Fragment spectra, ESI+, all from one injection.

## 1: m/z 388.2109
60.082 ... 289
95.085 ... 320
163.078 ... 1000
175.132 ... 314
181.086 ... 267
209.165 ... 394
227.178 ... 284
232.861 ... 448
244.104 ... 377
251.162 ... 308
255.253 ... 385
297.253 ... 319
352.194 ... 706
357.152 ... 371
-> Best ion formula, uncertain: C22H30NO5+. Much of the strong signal is not assigned to this ion. Eluted at 15.5 min.

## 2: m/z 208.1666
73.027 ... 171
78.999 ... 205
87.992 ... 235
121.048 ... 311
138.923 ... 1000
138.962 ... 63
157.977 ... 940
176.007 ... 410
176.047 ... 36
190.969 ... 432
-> The ion is C11H23NNaO+. This ion alone may not settle the call. Much of the strong signal is not assigned to this ion. Eluted at 15.5 min.

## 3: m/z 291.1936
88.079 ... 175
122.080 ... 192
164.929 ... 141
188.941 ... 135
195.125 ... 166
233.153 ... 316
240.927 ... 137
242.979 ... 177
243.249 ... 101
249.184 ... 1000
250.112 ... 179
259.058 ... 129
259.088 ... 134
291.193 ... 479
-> Best ion formula, uncertain: C16H28NaO3+. This ion alone may not settle the call. Eluted at 15.5 min.

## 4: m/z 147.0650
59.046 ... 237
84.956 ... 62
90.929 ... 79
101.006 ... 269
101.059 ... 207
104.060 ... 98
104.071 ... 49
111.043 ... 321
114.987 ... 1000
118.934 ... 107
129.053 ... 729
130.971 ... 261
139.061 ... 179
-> C6H11O4+; most likely C6H10O4 as [M+H]+. No structure assigned. Eluted at 15.6 min.

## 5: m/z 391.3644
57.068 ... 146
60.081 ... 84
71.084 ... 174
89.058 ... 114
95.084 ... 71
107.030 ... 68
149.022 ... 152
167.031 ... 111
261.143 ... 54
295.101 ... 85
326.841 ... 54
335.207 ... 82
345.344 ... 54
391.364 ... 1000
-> The ion is C23H48N2NaO+. This ion alone may not settle the call. Eluted at 15.6 min.

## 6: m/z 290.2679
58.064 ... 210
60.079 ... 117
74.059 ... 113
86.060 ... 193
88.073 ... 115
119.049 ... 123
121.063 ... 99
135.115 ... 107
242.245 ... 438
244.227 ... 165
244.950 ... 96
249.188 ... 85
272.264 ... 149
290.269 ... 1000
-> Best ion formula, uncertain: C16H36NO3+. A better scan would help confirm this. Eluted at 15.6 min.

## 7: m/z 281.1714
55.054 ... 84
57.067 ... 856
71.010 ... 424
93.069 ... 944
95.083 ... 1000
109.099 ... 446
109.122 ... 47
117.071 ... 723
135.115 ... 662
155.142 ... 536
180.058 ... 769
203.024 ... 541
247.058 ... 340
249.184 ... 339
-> C14H26NaO4+; most likely C14H26O4 as [M+Na]+. No structure assigned. Confidence 0.86. Eluted at 15.6 min.
Peaks: 155.142 C10H19O+; 135.115 C10H15+; 93.069 C7H9+; 71.010 CH4NaO2+; 55.054 C4H7+
Ranked candidates for C14H26O4 [M+Na]+: Tetradecanedioic acid, O=C(O)CCCCCCCCCCCCC(=O)O: 0.39; none of these: 0.61

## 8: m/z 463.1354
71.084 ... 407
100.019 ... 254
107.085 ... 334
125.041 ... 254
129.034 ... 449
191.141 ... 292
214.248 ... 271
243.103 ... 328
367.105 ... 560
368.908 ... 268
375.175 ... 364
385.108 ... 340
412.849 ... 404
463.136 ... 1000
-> No confident match or formula. Eluted at 15.6 min.

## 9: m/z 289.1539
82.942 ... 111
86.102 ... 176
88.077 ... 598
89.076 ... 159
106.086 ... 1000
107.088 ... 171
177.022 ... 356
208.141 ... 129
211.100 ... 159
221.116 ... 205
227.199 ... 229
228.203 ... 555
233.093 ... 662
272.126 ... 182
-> The ion is C12H27NaO4P+. This ion alone may not settle the call. Much of the strong signal is not assigned to this ion. Eluted at 15.7 min.

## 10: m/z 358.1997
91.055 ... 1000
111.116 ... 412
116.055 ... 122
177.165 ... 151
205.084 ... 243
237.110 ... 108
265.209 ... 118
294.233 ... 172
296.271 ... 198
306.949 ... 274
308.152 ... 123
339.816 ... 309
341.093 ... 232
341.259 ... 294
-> Best ion formula, uncertain: C21H28NO4+. A better scan would help confirm this. Eluted at 15.7 min.

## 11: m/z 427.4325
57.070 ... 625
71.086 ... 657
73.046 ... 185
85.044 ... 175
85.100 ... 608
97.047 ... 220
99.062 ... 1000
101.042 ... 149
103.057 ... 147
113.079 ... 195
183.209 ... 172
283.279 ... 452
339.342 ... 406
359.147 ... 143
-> No annotation. Eluted at 15.8 min.

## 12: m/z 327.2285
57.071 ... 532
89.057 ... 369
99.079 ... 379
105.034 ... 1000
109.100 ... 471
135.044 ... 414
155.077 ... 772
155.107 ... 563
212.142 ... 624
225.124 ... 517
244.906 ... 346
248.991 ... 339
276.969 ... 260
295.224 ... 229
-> The ion is C20H32NaO2+. This ion alone may not settle the call. Eluted at 15.8 min.

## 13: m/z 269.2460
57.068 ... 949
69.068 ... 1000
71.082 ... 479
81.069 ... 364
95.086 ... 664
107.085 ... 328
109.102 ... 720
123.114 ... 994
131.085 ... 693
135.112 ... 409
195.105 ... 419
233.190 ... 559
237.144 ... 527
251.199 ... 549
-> Best ion formula, uncertain: C17H33O2+. Much of the strong signal is not assigned to this ion. Eluted at 15.8 min.

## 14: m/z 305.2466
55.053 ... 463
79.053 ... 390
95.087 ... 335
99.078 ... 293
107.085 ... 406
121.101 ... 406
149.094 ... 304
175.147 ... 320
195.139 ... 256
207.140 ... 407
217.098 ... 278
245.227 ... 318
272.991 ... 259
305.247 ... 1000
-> The ion is C20H33O2+. Eluted at 15.8 min.

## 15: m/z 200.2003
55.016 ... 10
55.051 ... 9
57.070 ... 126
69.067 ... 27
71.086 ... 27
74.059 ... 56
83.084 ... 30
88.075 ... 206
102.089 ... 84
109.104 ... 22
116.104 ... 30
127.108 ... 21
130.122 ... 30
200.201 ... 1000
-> Likely Dodecanamide, CCCCCCCCCCCC(N)=O or a close isomer (C12H25NO, [M+H]+). Likely class: Fatty Acyls. Confidence 0.75. Eluted at 15.9 min.
Peaks: 200.201 C12H26NO+ (precursor); 130.122 C7H16NO+ (C5H10 lost); 88.075 C4H10NO+; 83.084 C6H11+; 74.059 C3H8NO+; 71.086 C5H11+; 57.070 C4H9+
Ranked candidates for C12H25NO [M+H]+: Dodecanamide, CCCCCCCCCCCC(N)=O: 0.75; none of these: 0.25

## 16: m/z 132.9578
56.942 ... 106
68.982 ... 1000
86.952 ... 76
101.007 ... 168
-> Likely inorganic or metal-containing ion. Confidence 0.80. Eluted at 15.9 min.

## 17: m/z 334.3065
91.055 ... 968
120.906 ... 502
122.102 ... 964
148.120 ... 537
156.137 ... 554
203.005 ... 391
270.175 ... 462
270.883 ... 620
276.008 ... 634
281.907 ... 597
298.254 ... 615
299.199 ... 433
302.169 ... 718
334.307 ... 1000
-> Best ion formula, uncertain: C20H41NNaO+. This ion alone may not settle the call. Much of the strong signal is not assigned to this ion. Eluted at 15.9 min.

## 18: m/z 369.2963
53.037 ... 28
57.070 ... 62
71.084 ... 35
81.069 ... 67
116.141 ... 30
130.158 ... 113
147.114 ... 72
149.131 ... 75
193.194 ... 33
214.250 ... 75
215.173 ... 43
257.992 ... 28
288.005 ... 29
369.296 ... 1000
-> Not annotated. Eluted at 15.9 min.

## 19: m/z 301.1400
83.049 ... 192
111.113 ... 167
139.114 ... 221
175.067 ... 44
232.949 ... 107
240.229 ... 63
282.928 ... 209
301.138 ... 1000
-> Best ion formula, uncertain: C16H22NaO4+. A better scan would help confirm this. Eluted at 16.0 min.

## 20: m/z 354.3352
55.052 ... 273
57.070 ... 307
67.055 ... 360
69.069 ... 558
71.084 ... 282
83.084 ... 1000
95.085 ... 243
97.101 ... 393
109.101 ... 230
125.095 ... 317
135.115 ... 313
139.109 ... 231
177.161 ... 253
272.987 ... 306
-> The ion is C22H44NO2+. Eluted at 16.0 min.

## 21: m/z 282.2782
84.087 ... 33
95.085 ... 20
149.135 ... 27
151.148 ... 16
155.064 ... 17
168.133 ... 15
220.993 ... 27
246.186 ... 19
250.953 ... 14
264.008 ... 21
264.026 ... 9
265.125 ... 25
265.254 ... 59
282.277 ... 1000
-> Best ion formula, uncertain: C18H36NO+. Eluted at 16.1 min.

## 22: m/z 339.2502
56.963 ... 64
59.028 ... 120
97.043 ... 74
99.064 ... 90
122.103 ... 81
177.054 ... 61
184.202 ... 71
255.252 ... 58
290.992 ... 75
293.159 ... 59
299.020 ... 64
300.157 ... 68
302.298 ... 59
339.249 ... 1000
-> No confident match or formula. Eluted at 16.1 min.

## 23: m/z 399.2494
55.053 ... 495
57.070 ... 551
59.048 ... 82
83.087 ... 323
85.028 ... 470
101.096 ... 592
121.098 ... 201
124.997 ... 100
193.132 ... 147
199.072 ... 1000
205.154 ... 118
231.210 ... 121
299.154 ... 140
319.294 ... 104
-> Tentatively Tri(butoxyethyl)phosphate, CCCCOCCOP(=O)(OCCOCCCC)OCCOCCCC or a related isomer (C18H39O7P, [M+H]+). A better scan would help confirm this. Confidence 0.65. Eluted at 16.1 min.
Peaks: 231.210 C17H27+; 199.072 C6H16O5P+; 101.096 C6H13O+; 85.028 C4H5O2+; 59.048 C3H7O+; 57.070 C4H9+
Ranked candidates for C18H39O7P [M+H]+: Tri(butoxyethyl)phosphate, CCCCOCCOP(=O)(OCCOCCCC)OCCOCCCC: 0.41; none of these: 0.59

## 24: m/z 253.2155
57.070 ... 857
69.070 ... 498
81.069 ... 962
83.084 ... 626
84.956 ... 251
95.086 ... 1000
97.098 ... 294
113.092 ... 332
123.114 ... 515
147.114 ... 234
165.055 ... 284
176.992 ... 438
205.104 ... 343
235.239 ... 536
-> C16H29O2+; most likely C16H28O2 as [M+H]+. No structure assigned. Eluted at 16.1 min.

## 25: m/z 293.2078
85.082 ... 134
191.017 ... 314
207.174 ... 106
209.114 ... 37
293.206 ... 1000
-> Best ion formula, uncertain: C16H30NaO3+. This ion alone may not settle the call. Eluted at 16.1 min.

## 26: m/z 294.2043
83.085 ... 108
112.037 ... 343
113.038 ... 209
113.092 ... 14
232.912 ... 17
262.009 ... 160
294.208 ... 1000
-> Unassigned. Eluted at 16.1 min.

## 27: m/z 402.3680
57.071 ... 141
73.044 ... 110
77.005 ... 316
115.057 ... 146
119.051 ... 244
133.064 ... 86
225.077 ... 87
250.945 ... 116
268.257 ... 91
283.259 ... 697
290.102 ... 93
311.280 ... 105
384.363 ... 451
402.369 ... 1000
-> Best ion formula, uncertain: C25H49NNaO+. This ion alone may not settle the call. Much of the strong signal is not assigned to this ion. Eluted at 16.1 min.

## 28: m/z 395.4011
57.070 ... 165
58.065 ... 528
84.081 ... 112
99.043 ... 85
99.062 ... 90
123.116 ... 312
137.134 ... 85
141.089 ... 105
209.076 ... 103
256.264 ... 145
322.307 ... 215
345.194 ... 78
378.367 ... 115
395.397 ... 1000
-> No annotation. Eluted at 16.2 min.

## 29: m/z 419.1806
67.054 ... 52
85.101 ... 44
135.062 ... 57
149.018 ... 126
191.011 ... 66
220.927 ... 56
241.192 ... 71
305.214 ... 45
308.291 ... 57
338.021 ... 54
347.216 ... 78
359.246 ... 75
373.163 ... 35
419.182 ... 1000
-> Best ion formula, uncertain: C24H28NaO5+. This ion alone may not settle the call. Eluted at 16.2 min.

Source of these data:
Organism or sample type: Mus musculus
Acquired on: 6545 Q-TOF LC/MS
Health: healthy
Extract: chloroform-methanol-water (1:3:1)
Treatment: untreated
Latitude and longitude as deposited: 40.00 N, 83.02 W
Material: bronchoalveolar lavage fluid
Study: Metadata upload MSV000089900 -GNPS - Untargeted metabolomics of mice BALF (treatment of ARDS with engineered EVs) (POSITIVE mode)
